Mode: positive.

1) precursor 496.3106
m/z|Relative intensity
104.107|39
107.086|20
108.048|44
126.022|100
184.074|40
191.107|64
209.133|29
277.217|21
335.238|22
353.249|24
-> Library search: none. Tentative formulas, best first: C27H46NO5S+ 0.63. If C27H46NO5S+: main product ions: 353.249 C24H33O2+, 335.238 C24H31O+, 277.217 C18H29O2+, 209.133 C16H17+, 191.107 C12H15O2+, 126.022 C2H8NO3S+, 108.048 C3H10NOS+, 107.086 C8H11+, 104.107 C5H14NO+. Elutes at 3.4 min.

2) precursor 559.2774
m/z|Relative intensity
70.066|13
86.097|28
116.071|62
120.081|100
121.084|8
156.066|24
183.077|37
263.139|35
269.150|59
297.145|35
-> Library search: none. Tentative formulas, best first: C28H39N4O8+ 0.27. By mass alone: 156.066 C7H10NO3+, 120.081 C8H10N+, 116.071 C5H10NO2+, 86.097 C5H12N+, 70.066 C4H8N+. Often a marker: 120.081 (phenylalanine immonium), 86.097 (leucine or isoleucine immonium); isomers are possible. Elutes at 3.4 min.

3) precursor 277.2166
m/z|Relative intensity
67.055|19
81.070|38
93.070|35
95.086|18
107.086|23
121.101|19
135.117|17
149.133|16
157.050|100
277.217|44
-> Ion formula C18H29O2+; adduct and structure open. Confidence 1.00. Elutes at 3.5 min.
Peak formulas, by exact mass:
67.055 C5H7+
81.070 C6H9+
93.070 C7H9+
95.086 C7H11+
107.086 C8H11+
121.101 C9H13+
135.117 C10H15+
149.133 C11H17+
277.217 C18H29O2+ (precursor)

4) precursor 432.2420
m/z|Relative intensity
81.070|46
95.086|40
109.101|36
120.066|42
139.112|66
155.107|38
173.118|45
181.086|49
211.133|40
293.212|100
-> Ion C21H38NO6S+, likely [M+H]+ of C21H37NO6S; structure open. Confidence 0.72. Elutes at 3.3 min.
Peak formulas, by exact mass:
81.070 C6H9+
95.086 C7H11+
109.101 C8H13+
120.066 C4H10NO3+
139.112 C9H15O+
155.107 C9H15O2+
173.118 C9H17O3+
181.086 C10H13O3+
211.133 C12H19O3+
293.212 C18H29O3+

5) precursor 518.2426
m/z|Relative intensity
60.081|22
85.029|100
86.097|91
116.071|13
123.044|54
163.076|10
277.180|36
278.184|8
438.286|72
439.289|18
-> Ion C24H40NO9S+, likely [M+H]+ of C24H39NO9S; structure open. Confidence 0.80. Elutes at 3.6 min.
Peak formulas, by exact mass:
60.081 C3H10N+
85.029 C4H5O2+
86.097 C5H12N+
116.071 C5H10NO2+
123.044 C7H7O2+
163.076 C10H11O2+
277.180 C17H25O3+
438.286 C24H40NO6+ (SO3 lost)

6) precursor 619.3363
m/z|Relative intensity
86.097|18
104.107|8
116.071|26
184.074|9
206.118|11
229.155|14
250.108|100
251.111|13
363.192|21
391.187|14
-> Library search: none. No formula scored well. By mass alone: 116.071 C5H10NO2+, 104.107 C5H14NO+, 86.097 C5H12N+. Elutes at 3.3 min.

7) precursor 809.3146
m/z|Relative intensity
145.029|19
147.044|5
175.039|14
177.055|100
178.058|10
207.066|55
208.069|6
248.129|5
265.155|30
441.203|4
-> Best ion formula, uncertain: C41H49N2O15+. Confidence 0.85. Elutes at 3.3 min.
Peak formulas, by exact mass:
145.029 C9H5O2+
147.044 C9H7O2+
175.039 C10H7O3+
177.055 C10H9O3+
207.066 C11H11O4+
248.129 C14H18NO3+
265.155 C14H21N2O3+
441.203 C24H29N2O6+

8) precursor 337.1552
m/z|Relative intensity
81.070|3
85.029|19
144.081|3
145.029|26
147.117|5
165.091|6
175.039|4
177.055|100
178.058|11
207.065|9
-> [M+H]+ of C20H20N2O3; best candidate, uncertain: COc1cc(C=CC(=O)NCCc2c[nH]c3ccccc23)ccc1O. Confidence 0.61. Elutes at 3.4 min.
Chance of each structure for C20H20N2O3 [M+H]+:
0.61 COc1cc(C=CC(=O)NCCc2c[nH]c3ccccc23)ccc1O
0.39 something else
Peak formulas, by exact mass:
85.029 C4H5O2+
145.029 C9H5O2+
147.117 C11H15+
165.091 C10H13O2+
175.039 C10H7O3+
177.055 C10H9O3+

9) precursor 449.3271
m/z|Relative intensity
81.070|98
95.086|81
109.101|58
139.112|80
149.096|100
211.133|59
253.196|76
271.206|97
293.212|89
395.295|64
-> Best ion formula, uncertain: C27H45O5+. Confidence 0.78. Elutes at 3.4 min.
Peak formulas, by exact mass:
81.070 C6H9+
95.086 C7H11+
109.101 C8H13+
139.112 C9H15O+
149.096 C10H13O+
211.133 C12H19O3+
271.206 C19H27O+
293.212 C18H29O3+
395.295 C27H39O2+ (3 H2O lost)

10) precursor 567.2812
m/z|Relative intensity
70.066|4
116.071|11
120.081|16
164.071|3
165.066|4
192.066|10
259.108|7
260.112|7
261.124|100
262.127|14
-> Best ion formula, uncertain: C30H39N4O7+. Confidence 0.67. Elutes at 3.5 min.
Peak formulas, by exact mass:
70.066 C4H8N+
116.071 C5H10NO2+
120.081 C8H10N+
192.066 C10H10NO3+
259.108 C14H15N2O3+
261.124 C14H17N2O3+

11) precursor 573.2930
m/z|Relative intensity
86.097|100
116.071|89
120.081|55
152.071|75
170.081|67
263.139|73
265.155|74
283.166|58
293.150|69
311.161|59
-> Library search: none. Tentative formulas, best first: C29H41N4O8+ 0.24. By mass alone: 170.081 C8H12NO3+, 152.071 C8H10NO2+, 120.081 C8H10N+, 116.071 C5H10NO2+, 86.097 C5H12N+. Often a marker: 120.081 (phenylalanine immonium), 86.097 (leucine or isoleucine immonium); isomers are possible. Elutes at 3.4 min.

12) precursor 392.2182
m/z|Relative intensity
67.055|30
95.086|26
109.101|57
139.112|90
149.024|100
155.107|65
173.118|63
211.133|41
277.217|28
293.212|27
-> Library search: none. Tentative formulas, best first: C20H30N3O5+ 0.56; C16H36NNaO6P+ 0.10. Top candidate: [M+H]+ of C20H29N3O5. If C20H30N3O5+: fragment formulas: 293.212 C18H29O3+, 277.217 C18H29O2+, 211.133 C12H19O3+, 173.118 C9H17O3+, 155.107 C9H15O2+, 149.024 C8H5O3+, 139.112 C9H15O+, 109.101 C8H13+, 95.086 C7H11+, 67.055 C5H7+. Elutes at 3.4 min.

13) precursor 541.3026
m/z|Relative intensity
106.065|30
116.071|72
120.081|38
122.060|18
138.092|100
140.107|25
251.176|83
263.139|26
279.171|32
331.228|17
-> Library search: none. Tentative formulas, best first: C29H41N4O6+ 0.33. By mass alone: 140.107 C8H14NO+, 138.092 C8H12NO+, 122.060 C7H8NO+, 120.081 C8H10N+, 116.071 C5H10NO2+, 106.065 C7H8N+. Often a marker: 120.081 (phenylalanine immonium); isomers are possible. Elutes at 3.4 min.

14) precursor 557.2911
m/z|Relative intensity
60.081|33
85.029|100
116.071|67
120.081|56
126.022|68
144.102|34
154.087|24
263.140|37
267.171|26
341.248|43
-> Best ion formula, uncertain: C27H45N2O8S+. Confidence 0.69. Elutes at 3.5 min.
Chance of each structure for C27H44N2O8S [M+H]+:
0.12 C[N+](C)(C)CC(CC(=O)[O-])OC(=O)CCCCC=CCC=CCC=CCC=CCC(=O)NCCS(=O)(=O)O (in silico)
0.88 something else
Peak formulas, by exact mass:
60.081 C3H10N+
85.029 C4H5O2+
116.071 C5H10NO2+
120.081 C8H10N+
126.022 C2H8NO3S+
144.102 C7H14NO2+
154.087 C8H12NO2+
263.140 C14H19N2O3+
267.171 C14H23N2O3+
341.248 C23H33O2+

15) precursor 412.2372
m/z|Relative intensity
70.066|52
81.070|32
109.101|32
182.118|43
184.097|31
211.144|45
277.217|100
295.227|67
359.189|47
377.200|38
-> Ion formula C18H38NO7S+; adduct and structure open. Confidence 0.92. Elutes at 3.6 min.
Peak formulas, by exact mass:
81.070 C6H9+
109.101 C8H13+
182.118 C10H16NO2+
184.097 C9H14NO3+
359.189 C18H31O5S+ (2 H2O + NH3 lost)
377.200 C18H33O6S+ (H2O + NH3 lost)

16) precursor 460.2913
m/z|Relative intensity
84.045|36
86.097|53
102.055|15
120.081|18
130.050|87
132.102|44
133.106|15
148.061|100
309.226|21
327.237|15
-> Best ion formula, uncertain: C23H42NO8+. Confidence 0.51. Elutes at 3.5 min.
Peak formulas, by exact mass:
84.045 C4H6NO+
86.097 C5H12N+
102.055 C4H8NO2+
120.081 C8H10N+
130.050 C5H8NO3+
132.102 C6H14NO2+
148.061 C5H10NO4+

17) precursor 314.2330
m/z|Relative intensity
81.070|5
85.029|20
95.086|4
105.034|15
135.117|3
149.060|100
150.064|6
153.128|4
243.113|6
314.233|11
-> Best ion formula, uncertain: C17H32NO4+. Confidence 0.59. Elutes at 3.5 min.
Peak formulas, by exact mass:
81.070 C6H9+
85.029 C4H5O2+
95.086 C7H11+
105.034 C7H5O+
149.060 C9H9O2+
314.233 C17H32NO4+ (precursor)

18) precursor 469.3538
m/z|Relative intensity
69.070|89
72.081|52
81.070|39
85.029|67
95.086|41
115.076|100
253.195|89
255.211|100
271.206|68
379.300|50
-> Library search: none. Tentative formulas, best first: C28H45N4O2+ 0.22. By mass alone: 115.076 C6H11O2+, 95.086 C7H11+, 85.029 C4H5O2+, 81.070 C6H9+, 72.081 C4H10N+, 69.070 C5H9+. Elutes at 3.5 min.

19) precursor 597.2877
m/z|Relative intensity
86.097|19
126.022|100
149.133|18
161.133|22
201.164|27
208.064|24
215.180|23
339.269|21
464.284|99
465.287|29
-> [M+NH4]+ of C26H45NO9S2; probably Taurochenodeoxycholic acid 3-sulfate, CC(CCC(=O)NCCS(=O)(=O)O)C1CCC2C3C(O)CC4CC(OS(=O)(=O)O)CCC4(C)C3CCC12C or a near isomer. Confidence 0.88. Elutes at 3.6 min.
Chance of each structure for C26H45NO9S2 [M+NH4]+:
0.37 Taurochenodeoxycholic acid 3-sulfate, CC(CCC(=O)NCCS(=O)(=O)O)C1CCC2C3C(O)CC4CC(OS(=O)(=O)O)CCC4(C)C3CCC12C
0.12 Taurochenodeoxycholic acid 7-sulfate, CC(CCC(=O)NCCS(=O)(=O)O)C1CCC2C3C(OS(=O)(=O)O)CC4CC(O)CCC4(C)C3CCC12C
0.09 taurodeoxycholic acid 3-sulfate, CC(CCC(=O)NCCS(=O)(=O)O)C1CCC2C3CCC4CC(OS(=O)(=O)O)CCC4(C)C3CC(O)C12C
0.42 something else
Peak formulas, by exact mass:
86.097 C5H12N+
126.022 C2H8NO3S+
149.133 C11H17+
161.133 C12H17+
201.164 C15H21+
208.064 C7H14NO4S+
215.180 C16H23+
339.269 C24H35O+

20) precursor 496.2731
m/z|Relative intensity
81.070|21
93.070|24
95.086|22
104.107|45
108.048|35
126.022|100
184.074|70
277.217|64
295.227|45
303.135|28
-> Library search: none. Tentative formulas, best first: C26H42NO6S+ 0.35. By mass alone: 104.107 C5H14NO+, 95.086 C7H11+, 93.070 C7H9+, 81.070 C6H9+. Often a marker: 104.107 (choline); isomers are possible. Elutes at 3.3 min.

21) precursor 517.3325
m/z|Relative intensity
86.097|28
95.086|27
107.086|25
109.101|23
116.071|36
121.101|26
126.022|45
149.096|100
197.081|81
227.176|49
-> Best ion formula, uncertain: C26H49N2O6S+. Confidence 0.53. Elutes at 3.3 min.
Peak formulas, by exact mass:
86.097 C5H12N+
95.086 C7H11+
107.086 C8H11+
109.101 C8H13+
116.071 C5H10NO2+
121.101 C9H13+
126.022 C2H8NO3S+
149.096 C10H13O+
197.081 C10H13O4+
227.176 C12H23N2O2+

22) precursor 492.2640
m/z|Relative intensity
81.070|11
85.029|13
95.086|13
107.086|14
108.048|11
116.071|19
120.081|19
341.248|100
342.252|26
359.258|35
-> Ion C23H42NO8S+, likely [M+NH4]+ of C23H38O8S; structure open. Elutes at 3.4 min.

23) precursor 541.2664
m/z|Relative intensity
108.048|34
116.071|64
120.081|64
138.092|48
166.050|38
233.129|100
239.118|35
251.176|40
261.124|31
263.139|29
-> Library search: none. Tentative formulas, best first: C28H37N4O7+ 0.28. By mass alone: 138.092 C8H12NO+, 120.081 C8H10N+, 116.071 C5H10NO2+. Often a marker: 120.081 (phenylalanine immonium); isomers are possible. Elutes at 3.6 min.

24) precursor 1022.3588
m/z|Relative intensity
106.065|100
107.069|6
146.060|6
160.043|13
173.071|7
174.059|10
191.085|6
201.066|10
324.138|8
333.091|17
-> Tentatively CC1(C)SC(CNC(=O)C(NC(=O)C(NC(=O)C(NC(=O)C(NC(=O)C(N)c2ccccc2)C2NC(C(=O)O)C(C)(C)S2)c2ccccc2)C2NC(C(=O)O)C(C)(C)S2)c2ccccc2)NC1C(=O)O or a related isomer (C47H59N9O11S3, [M+H]+). Confidence 0.54. Elutes at 3.4 min.
Chance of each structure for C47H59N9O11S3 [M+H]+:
0.54 CC1(C)SC(CNC(=O)C(NC(=O)C(NC(=O)C(NC(=O)C(NC(=O)C(N)c2ccccc2)C2NC(C(=O)O)C(C)(C)S2)c2ccccc2)C2NC(C(=O)O)C(C)(C)S2)c2ccccc2)NC1C(=O)O
0.46 something else
Peak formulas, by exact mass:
106.065 C7H8N+
146.060 C9H8NO+
160.043 C6H10NO2S+
173.071 C10H9N2O+
174.059 C7H12NO2S+

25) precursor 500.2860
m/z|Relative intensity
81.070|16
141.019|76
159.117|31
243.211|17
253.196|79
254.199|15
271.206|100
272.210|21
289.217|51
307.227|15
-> Tentatively 11-beta-hydroxyandrosterone-3-glucuronide, CC12CC(O)C3C(CCC4CC(OC5OC(C(=O)O)C(O)C(O)C5O)CCC43C)C1CCC2=O or a related isomer (C25H38O9, [M+NH4]+). Likely class: Steroids and steroid derivatives. Confidence 0.51. Elutes at 3.3 min.
Chance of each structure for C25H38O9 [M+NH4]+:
0.41 11-beta-hydroxyandrosterone-3-glucuronide, CC12CC(O)C3C(CCC4CC(OC5OC(C(=O)O)C(O)C(O)C5O)CCC43C)C1CCC2=O
0.07 CC12CCC3C(CCC4CC(OC5OC(C(=O)O)C(O)C(O)C5O)CC(O)C43C)C1CCC2=O
0.52 something else
Peak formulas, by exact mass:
81.070 C6H9+
141.019 C6H5O4+
159.117 C12H15+
243.211 C18H27+
253.196 C19H25+
271.206 C19H27O+
289.217 C19H29O2+
307.227 C19H31O3+

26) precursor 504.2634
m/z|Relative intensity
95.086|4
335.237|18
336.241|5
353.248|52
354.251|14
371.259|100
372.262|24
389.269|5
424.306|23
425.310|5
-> Best ion formula, uncertain: C24H42NO8S+. Elutes at 3.6 min.

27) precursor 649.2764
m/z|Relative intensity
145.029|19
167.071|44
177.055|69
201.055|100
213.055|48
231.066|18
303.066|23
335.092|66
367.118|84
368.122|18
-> Ion C35H41N2O10+, likely [M+H]+ of C35H40N2O10; structure open. Confidence 0.85. Elutes at 3.5 min.
Chance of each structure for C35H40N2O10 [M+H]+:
0.10 COc1cc(C=CC(=O)NCCCCNC(=O)C=Cc2cc(OC)c3c(c2)C(CO)C(c2cc(OC)c(O)c(OC)c2)O3)ccc1O (in silico)
0.90 something else
Peak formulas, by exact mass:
145.029 C9H5O2+
167.071 C9H11O3+
177.055 C10H9O3+
201.055 C12H9O3+
213.055 C13H9O3+
231.066 C13H11O4+
303.066 C19H11O4+
335.092 C20H15O5+
367.118 C21H19O6+

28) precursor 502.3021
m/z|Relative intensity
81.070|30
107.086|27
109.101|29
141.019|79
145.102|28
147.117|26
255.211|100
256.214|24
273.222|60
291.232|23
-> Best ion formula, uncertain: C25H44NO9+. Confidence 0.71. Elutes at 3.4 min.
Peak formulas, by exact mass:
81.070 C6H9+
107.086 C8H11+
109.101 C8H13+
141.019 C6H5O4+
145.102 C11H13+
147.117 C11H15+
255.211 C19H27+
273.222 C19H29O+
291.232 C19H31O2+

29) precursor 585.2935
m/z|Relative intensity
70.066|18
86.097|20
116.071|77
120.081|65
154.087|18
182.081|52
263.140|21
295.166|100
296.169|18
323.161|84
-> Ion C30H41N4O8+, likely [M+H]+ of C30H40N4O8; structure open. Confidence 0.76. Elutes at 3.6 min.
Peak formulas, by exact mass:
70.066 C4H8N+
86.097 C5H12N+
116.071 C5H10NO2+
120.081 C8H10N+
154.087 C8H12NO2+
182.081 C9H12NO3+
263.140 C14H19N2O3+
295.166 C15H23N2O4+
323.161 C16H23N2O5+

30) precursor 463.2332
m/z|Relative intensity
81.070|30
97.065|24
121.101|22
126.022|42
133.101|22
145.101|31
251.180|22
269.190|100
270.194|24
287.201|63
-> Best ion formula, uncertain: C25H35O8+. Confidence 0.83. Elutes at 3.6 min.
Chance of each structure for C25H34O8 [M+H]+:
0.15 CC12CCC3C(CC=C4C=C(OC5OC(C(=O)O)C(O)C(O)C5O)CCC43C)C1CCC2=O
0.09 6-dehydrotestosterone 17-glucosiduronic acid, CC12CCC(=O)C=C1C=CC1C2CCC2(C)C(OC3OC(C(=O)O)C(O)C(O)C3O)CCC12
0.76 something else
Peak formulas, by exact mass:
81.070 C6H9+
97.065 C6H9O+
121.101 C9H13+
133.101 C10H13+
145.101 C11H13+
251.180 C19H23+
269.190 C19H25O+
287.201 C19H27O2+

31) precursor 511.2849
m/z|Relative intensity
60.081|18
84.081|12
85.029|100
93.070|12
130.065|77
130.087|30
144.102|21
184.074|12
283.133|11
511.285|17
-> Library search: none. Tentative formulas, best first: C26H43N2O6S+ 0.58. If C26H43N2O6S+: fragments: 283.133 C10H23N2O5S+, 144.102 C7H14NO2+, 130.087 C6H12NO2+, 130.065 C9H8N+, 93.070 C7H9+, 85.029 C4H5O2+, 84.081 C5H10N+, 60.081 C3H10N+. Elutes at 3.5 min.

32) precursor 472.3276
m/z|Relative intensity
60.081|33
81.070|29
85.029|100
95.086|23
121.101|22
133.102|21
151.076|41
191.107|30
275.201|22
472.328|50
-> Ion C25H46NO7+, likely [M+H]+ of C25H45NO7; structure open. Likely class: Fatty Acyls. Confidence 0.94. Elutes at 3.4 min.
Peak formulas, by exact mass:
60.081 C3H10N+
81.070 C6H9+
85.029 C4H5O2+
95.086 C7H11+
121.101 C9H13+
133.102 C10H13+
151.076 C9H11O2+
191.107 C12H15O2+
472.328 C25H46NO7+ (precursor)

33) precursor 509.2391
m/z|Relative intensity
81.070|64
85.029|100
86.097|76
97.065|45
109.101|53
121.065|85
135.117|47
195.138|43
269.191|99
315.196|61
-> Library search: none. No formula scored well. By mass alone: 135.117 C10H15+, 121.065 C8H9O+, 109.101 C8H13+, 97.065 C6H9O+, 86.097 C5H12N+, 85.029 C4H5O2+, 81.070 C6H9+. Often a marker: 86.097 (leucine or isoleucine immonium); isomers are possible. Elutes at 3.4 min.

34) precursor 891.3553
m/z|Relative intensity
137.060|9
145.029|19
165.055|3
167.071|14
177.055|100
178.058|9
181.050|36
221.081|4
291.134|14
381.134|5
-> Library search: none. No formula scored well. By mass alone: 167.071 C9H11O3+, 137.060 C8H9O2+. Elutes at 3.5 min.

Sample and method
Organism or sample type: Mus musculus
Instrument: Q Exactive
Method: C18 positive mode DDA Q Exactive
Material: feces
Data set: Maternal Infant Mouse Antibiotics
